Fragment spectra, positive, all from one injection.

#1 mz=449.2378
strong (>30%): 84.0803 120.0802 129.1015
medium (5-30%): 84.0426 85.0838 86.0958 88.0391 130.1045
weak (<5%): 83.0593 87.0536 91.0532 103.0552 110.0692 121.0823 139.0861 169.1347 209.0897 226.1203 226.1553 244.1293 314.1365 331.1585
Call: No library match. Formula: undetermined. Low-mass fragments fit 129.1015 C6H13N2O+, 120.0802 C8H10N+, 88.0391 C3H6NO2+, 86.0958 C5H12N+, 84.0803 C5H10N+. Often a marker: 120.0802 (phenylalanine immonium), 86.0958 (leucine or isoleucine immonium), 84.0803 (lysine or pipecolate immonium); isomers are possible. Elutes at 9.0 min.

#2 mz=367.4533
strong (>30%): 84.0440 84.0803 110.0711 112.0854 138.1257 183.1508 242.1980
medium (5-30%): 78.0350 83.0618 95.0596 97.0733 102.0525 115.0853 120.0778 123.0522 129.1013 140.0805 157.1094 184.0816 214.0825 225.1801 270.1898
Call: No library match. Formula: undetermined. Low-mass fragments fit 140.0805 C6H10N3O+, 129.1013 C6H13N2O+, 115.0853 C5H11N2O+, 95.0596 C5H7N2+, 84.0803 C5H10N+, 84.0440 C4H6NO+. Often a marker: 84.0803 (lysine or pipecolate immonium), 84.0440 (glutamate or glutamine fragment); isomers are possible. Elutes at 9.1 min.

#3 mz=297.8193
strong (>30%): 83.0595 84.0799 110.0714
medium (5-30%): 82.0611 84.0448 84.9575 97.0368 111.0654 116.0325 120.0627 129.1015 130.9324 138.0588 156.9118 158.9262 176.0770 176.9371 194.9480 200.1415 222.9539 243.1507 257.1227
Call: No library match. Formula: undetermined. Low-mass fragments fit 84.0799 C5H10N+, 83.0595 C4H7N2+. Often a marker: 84.0799 (lysine or pipecolate immonium); isomers are possible. Elutes at 9.2 min.

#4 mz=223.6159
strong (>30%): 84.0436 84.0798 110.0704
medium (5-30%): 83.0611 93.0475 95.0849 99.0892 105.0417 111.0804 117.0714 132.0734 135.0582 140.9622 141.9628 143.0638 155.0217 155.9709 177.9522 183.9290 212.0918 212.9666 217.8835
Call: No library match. Formula: undetermined. Elutes at 9.2 min.

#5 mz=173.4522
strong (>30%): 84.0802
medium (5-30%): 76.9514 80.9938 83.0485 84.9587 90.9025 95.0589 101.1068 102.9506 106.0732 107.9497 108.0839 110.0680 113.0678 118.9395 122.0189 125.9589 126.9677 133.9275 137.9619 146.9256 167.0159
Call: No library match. Formula: undetermined. Elutes at 9.3 min.

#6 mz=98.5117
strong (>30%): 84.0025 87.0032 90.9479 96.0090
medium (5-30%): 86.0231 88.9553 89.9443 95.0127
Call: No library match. Formula: undetermined. Elutes at 9.3 min.

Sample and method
Organism or sample type: Mus musculus
Acquired on: maXis
Run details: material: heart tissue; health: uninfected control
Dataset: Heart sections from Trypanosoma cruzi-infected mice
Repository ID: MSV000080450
